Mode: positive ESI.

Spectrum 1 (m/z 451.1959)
109.065:11[C7H9O+] 119.086:12[C9H11+] 203.106:11[C13H15O2+] 225.127:13[C16H17O+] 239.107:11[C16H15O2+] 313.144:11[C19H21O4+] 341.139:14[C20H21O5+] 373.164:14[C21H25O6+ (C2H6O3 lost)] 419.170:12[C22H27O8+ (CH4O lost)] 451.199:100[C23H31O9+ precursor]
Interpretation: Ion formula probably C23H31O9+. Observed at 7.7 min.

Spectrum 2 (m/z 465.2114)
107.086:100[C8H11+] 109.065:79[C7H9O+] 121.101:76[C9H13+] 253.122:86[C17H17O2+] 267.138:85[C18H19O2+] 309.148:93 327.160:75[C20H23O4+] 355.154:84[C21H23O5+] 387.181:94[C22H27O6+ (C2H6O3 lost)] 447.198:85
Interpretation: Ion formula probably C24H33O9+. Observed at 7.9 min.
Ranked candidates for C24H32O9 [M+H]+: Renillafoulin A, CC(=O)OC1CCC(C)=CC2OC(=O)C(C)C2(O)C(OC(C)=O)C2C(C)(O)C(=O)C=CC12C 10%; CC=C(C)C(=O)OC1CC(C)=CC(OC(C)=O)C(OC(C)=O)C2(C)OC2C2OC(=O)C(C)C12 5%; CC(=O)OCC1=CC2OC(=O)C(C)C2(O)C(O)C2C(C)C(=O)C=CC2(C)C(OC(C)=O)CC1 4%; not listed 81%

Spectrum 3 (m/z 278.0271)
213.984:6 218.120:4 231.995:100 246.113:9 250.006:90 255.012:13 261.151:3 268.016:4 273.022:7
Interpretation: Likely metal adduct ion. Observed at 8.0 min.

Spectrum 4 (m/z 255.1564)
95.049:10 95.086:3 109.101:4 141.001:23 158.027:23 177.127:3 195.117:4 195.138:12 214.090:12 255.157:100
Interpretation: No annotation. Observed at 8.1 min.

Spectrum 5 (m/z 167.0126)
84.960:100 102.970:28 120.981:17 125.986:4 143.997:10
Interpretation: Likely inorganic or metal-containing ion. Observed at 8.1 min.

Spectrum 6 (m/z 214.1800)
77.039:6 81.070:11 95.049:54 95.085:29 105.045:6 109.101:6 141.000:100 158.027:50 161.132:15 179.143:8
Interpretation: The ion is C12H24NO2+. Some main peaks are unassigned, so the spectrum may be mixed. Observed at 8.1 min.

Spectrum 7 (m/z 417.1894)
107.086:7[C8H11+] 119.085:7[C9H11+] 133.101:6[C10H13+] 237.128:7[C17H17O+] 311.164:7[C20H23O3+] 321.185:6[C22H25O2+ (CH4O5 lost)] 339.159:7[C21H23O4+ (C2H6O3 lost)] 399.177:10 399.220:6 417.189:100[C23H29O7+ precursor]
Interpretation: Ion formula probably C23H29O7+. This scan alone may not settle the call. Observed at 8.1 min.

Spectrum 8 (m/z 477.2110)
119.086:8[C9H11+] 143.085:8[C11H11+] 157.101:10[C12H13+] 191.107:8[C12H15O2+] 269.153:8[C18H21O2+] 279.138:8[C19H19O2+] 339.197:8[C22H27O3+] 353.173:10 445.184:11[C24H29O8+ (CH4O lost)] 477.213:100[C25H33O9+ precursor]
Interpretation: Ion formula probably C25H33O9+. Observed at 8.1 min.

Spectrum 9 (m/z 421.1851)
241.122:12[C16H17O2+] 255.138:13[C17H19O2+] 269.117:14[C17H17O3+] 283.132:18[C18H19O3+] 315.159:13[C19H23O4+] 329.138:13[C19H21O5+ (C3H8O3 lost)] 343.154:17[C20H23O5+ (C2H6O3 lost)] 343.190:13[C21H27O4+ (CH2O4 lost)] 389.154:15 421.185:100[C22H29O8+ precursor]
Interpretation: Likely formula C22H28O8 ([M+H]+, ion C22H29O8+). Observed at 8.2 min.

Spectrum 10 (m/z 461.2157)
107.086:75[C8H11+] 109.065:78[C7H9O+] 119.086:100[C9H11+] 121.102:62[C9H13+] 123.080:58[C8H11O+] 159.117:57[C12H15+] 199.112:57[C14H15O+] 323.165:76[C21H23O3+] 383.185:62[C23H27O5+ (C2H6O3 lost)] 429.192:88[C24H29O7+ (CH4O lost)]
Interpretation: Ion formula probably C25H33O8+. This scan alone may not settle the call. Observed at 8.2 min.

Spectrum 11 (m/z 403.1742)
145.101:7[C11H13+] 171.117:9[C13H15+] 283.133:8[C18H19O3+] 297.148:7[C19H21O3+] 325.145:7 325.182:10 343.153:8[C20H23O5+ (C2H4O2 lost)] 371.148:8[C21H23O6+ (CH4O lost)] 385.201:10 403.173:100[C22H27O7+ precursor]
Interpretation: Ion formula probably C22H27O7+. Observed at 8.2 min.
Ranked candidates for C22H26O7 [M+H]+: C=C1CC23CC1CCC2C12OC(=O)C(C)(C4OC4C1OC(C)=O)C2C3C(=O)OC 9%; COC(=O)C1C2C3(CCC(OC(C)=O)C2(C)C(=O)O3)C2CCC3=C(C)C(=O)C12C3 6%; C=C1CC23CC1CCC2C12CCC(OC(C)=O)C(C)(C(=O)OC1=O)C2C3C(=O)O 4%; not listed 81%

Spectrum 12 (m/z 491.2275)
95.049:11[C6H7O+] 95.086:12[C7H11+] 119.086:21[C9H11+] 121.101:10[C9H13+] 133.101:11[C10H13+] 135.081:11[C9H11O+] 159.081:10[C11H11O+] 161.096:13[C11H13O+] 173.096:12[C12H13O+] 491.230:100[C26H35O9+ precursor]
Interpretation: Ion formula probably C26H35O9+. Observed at 8.3 min.

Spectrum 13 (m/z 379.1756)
159.117:27[C12H15+] 227.108:34 241.122:27[C16H17O2+] 259.133:26[C16H19O3+] 287.129:28[C17H19O4+ (C3H8O3 lost)] 287.161:26 301.144:32[C18H21O4+ (C2H6O3 lost)] 301.180:33[C19H25O3+ (CH2O4 lost)] 329.175:27 379.174:100[C20H27O7+ precursor]
Interpretation: Likely formula C20H26O7 ([M+H]+, ion C20H27O7+). Observed at 8.4 min.

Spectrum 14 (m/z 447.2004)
93.070:6[C7H9+] 119.086:6[C9H11+] 133.065:10[C9H9O+] 135.081:6[C9H11O+] 157.101:6[C12H13+] 199.111:6[C14H15O+] 309.148:6[C20H21O3+] 341.174:5[C21H25O4+] 429.229:7 447.203:100[C24H31O8+ precursor]
Interpretation: Ion formula probably C24H31O8+. Observed at 8.4 min.

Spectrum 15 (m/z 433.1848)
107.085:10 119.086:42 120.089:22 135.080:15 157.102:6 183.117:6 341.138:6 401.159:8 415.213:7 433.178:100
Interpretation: Neutral losses: CH4O to 401.159. Low-mass fragments fit 135.080 C9H11O+, 119.086 C9H11+, 107.085 C8H11+. Observed at 8.5 min.

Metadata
Source given for the study: environmental samples
MS platform: Q Exactive
Study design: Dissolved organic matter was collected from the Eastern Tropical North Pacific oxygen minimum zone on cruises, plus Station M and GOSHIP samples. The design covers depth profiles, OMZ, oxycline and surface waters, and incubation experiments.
Extract: solid phase extraction (PPL), methanol
Method: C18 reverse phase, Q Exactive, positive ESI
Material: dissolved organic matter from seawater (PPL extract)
Project: Lab ETNP 2017 and 2018
Tags: DOM, marine metabolomes
MassIVE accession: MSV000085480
